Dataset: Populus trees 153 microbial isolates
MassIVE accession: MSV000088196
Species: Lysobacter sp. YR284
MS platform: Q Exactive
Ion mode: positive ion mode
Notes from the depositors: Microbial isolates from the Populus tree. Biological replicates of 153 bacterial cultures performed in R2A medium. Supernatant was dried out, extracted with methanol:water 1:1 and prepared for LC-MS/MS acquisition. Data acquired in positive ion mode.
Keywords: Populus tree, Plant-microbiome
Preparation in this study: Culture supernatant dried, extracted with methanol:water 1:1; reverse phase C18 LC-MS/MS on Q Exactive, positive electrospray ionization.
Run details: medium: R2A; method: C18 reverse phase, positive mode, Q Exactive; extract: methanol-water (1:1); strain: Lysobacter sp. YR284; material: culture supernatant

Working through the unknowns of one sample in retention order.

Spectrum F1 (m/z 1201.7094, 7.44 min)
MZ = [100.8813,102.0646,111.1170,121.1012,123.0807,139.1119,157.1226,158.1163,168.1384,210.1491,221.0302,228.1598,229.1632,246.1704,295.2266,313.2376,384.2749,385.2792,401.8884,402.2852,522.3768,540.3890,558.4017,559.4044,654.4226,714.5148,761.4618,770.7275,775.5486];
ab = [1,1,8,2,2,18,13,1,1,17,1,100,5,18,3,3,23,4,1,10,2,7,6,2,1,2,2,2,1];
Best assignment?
By mass alone: 157.1226 C9H17O2+, 139.1119 C9H15O+, 111.1170 C8H15+. No confident formula. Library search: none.

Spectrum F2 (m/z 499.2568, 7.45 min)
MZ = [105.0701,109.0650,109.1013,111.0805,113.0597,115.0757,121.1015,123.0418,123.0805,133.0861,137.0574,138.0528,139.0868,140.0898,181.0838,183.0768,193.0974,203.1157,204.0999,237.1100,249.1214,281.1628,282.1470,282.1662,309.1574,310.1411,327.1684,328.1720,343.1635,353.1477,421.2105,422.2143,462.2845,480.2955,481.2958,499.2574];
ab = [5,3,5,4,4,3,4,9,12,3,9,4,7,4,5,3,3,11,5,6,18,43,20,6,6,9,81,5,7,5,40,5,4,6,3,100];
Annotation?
Precursor loses C6H6 to 421.2105. By mass alone: 139.0868 C7H11N2O+, 123.0805 C8H11O+, 121.1015 C9H13+, 113.0597 C6H9O2+, 109.1013 C8H13+, 105.0701 C8H9+. No confident formula. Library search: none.

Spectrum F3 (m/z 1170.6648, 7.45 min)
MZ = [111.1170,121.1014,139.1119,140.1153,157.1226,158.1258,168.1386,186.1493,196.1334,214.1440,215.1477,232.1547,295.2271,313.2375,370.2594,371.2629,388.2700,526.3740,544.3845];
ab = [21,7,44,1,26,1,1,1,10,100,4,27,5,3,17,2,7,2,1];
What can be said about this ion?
By mass alone: 157.1226 C9H17O2+, 139.1119 C9H15O+, 121.1014 C9H13+, 111.1170 C8H15+. No confident formula. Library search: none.

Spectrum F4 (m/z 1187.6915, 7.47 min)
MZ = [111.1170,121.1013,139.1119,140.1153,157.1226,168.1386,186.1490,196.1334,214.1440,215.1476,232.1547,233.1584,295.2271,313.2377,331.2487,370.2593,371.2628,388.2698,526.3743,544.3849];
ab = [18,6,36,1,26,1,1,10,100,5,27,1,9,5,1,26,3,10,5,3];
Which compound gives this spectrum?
By mass alone: 157.1226 C9H17O2+, 139.1119 C9H15O+, 121.1013 C9H13+, 111.1170 C8H15+. No confident formula. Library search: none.

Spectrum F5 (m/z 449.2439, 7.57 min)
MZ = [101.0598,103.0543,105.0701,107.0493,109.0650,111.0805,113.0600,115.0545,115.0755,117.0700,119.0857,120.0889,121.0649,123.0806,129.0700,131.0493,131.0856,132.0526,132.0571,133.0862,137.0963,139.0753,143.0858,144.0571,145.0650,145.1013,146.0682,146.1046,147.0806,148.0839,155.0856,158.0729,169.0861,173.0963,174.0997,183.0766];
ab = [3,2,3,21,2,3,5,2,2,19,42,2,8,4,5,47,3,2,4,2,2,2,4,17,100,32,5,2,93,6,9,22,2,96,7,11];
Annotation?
Ranked ion formulas (unconfirmed): C27H33N2O4+, score 0.80. If right, neutral C27H32N2O4, [M+H]+. If C27H33N2O4+: fragments: 183.0766 C8H11N2O3+, 173.0963 C12H13O+, 155.0856 C12H11+, 147.0806 C10H11O+, 145.1013 C11H13+, 145.0650 C10H9O+, 131.0493 C9H7O+, 129.0700 C10H9+, 121.0649 C8H9O+, 119.0857 C9H11+, 117.0700 C9H9+, 113.0600 C6H9O2+, 107.0493 C7H7O+. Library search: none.

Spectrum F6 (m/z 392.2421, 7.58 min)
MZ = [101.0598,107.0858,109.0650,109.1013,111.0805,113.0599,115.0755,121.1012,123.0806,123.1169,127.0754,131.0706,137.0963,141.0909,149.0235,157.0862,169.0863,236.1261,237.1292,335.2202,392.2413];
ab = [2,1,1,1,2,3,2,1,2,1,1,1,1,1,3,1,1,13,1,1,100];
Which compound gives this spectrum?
Ion formula probably C20H35NNaO5+. Another ion of the same compound would help confirm this.
Peak formulas, by exact mass: 101.0598 C5H9O2+ | 107.0858 C8H11+ | 109.0650 C7H9O+ | 109.1013 C8H13+ | 111.0805 C7H11O+ | 113.0599 C6H9O2+ | 115.0755 C6H11O2+ | 121.1012 C9H13+ | 123.0806 C8H11O+ | 127.0754 C7H11O2+ | 131.0706 C6H11O3+ | 137.0963 C9H13O+ | 141.0909 C8H13O2+ | 149.0235 C8H5O3+ | 157.0862 C8H13O3+ | 169.0863 C9H13O3+ | 236.1261 C11H19NNaO3+ | 335.2202 C18H32NaO4+ (loss of C2H3NO) | 392.2413 C20H35NNaO5+ precursor

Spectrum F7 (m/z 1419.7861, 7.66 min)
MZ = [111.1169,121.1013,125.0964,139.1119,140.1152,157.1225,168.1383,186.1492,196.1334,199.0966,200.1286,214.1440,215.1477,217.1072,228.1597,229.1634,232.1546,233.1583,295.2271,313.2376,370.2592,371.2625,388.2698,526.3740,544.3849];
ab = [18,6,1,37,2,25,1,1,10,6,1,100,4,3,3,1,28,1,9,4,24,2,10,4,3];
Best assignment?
By mass alone: 157.1225 C9H17O2+, 139.1119 C9H15O+, 121.1013 C9H13+, 111.1169 C8H15+. No confident formula. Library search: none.

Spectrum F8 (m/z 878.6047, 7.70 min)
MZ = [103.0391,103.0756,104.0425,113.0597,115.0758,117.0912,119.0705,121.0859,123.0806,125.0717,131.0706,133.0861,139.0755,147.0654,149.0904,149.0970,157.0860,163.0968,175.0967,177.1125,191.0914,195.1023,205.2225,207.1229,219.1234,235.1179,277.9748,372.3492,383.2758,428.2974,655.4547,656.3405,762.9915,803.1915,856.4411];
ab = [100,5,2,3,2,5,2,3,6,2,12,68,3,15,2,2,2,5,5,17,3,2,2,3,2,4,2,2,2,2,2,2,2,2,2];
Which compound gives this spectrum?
By mass alone: 147.0654 C6H11O4+, 133.0861 C6H13O3+, 131.0706 C6H11O3+, 123.0806 C8H11O+, 117.0912 C6H13O2+, 103.0391 C4H7O3+. No confident formula. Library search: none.
